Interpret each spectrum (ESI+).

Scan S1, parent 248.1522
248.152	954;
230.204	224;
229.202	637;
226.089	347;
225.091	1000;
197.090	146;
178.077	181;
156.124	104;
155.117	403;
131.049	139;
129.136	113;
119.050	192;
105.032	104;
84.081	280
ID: Small ions: 156.124 C6H14N5+, 84.081 C5H10N+. Possible markers: 84.081 (lysine or pipecolate immonium). Retention time: 138 s.

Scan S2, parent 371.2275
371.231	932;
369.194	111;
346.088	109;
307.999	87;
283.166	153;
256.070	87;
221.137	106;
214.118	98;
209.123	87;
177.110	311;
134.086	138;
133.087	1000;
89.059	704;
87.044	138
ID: Small ions: 87.044 C4H7O2+. Retention time: 139 s.

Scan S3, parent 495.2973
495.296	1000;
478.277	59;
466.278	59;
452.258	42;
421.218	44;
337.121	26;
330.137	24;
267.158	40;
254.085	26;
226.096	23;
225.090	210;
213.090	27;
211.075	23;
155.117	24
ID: C28H39N4O4+; most likely C28H38N4O4 as [M+H]+. No structure assigned. A better scan would help confirm this. Retention time: 139 s.

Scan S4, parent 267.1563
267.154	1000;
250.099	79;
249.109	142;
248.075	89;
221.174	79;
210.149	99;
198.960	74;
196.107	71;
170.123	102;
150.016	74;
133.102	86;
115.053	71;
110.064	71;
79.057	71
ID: Tentative composition C13H24NaO4+. The call may need more than this one scan. Retention time: 139 s.

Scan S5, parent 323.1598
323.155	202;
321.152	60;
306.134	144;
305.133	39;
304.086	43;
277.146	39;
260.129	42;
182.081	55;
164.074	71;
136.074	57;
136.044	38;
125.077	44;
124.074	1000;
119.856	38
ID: C16H23N2O5+; most likely C16H22N2O5 as [M+H]+. No structure assigned. A better scan would help confirm this. Retention time: 142 s.

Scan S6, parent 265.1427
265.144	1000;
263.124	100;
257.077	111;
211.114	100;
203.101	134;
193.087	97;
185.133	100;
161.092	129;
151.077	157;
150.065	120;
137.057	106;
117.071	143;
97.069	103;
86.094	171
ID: Tentative composition C15H21O4+. A better scan would help confirm this. Retention time: 142 s.

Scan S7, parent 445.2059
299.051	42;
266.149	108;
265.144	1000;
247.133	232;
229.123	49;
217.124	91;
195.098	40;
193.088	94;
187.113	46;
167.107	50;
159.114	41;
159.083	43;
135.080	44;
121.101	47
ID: The ion is C21H33O10+. A better scan would help confirm this. Retention time: 142 s.

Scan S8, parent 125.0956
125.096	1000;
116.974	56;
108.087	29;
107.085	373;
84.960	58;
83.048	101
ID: Neutral losses: H2O to 107.085, C3H6 to 83.048. C8H13O+; most likely C8H12O as [M+H]+. No structure assigned. Retention time: 142 s.

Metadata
Organism or sample type: Homo sapiens
Mass spectrometer: maXis
Material: feces
Study: Danone fermentation study
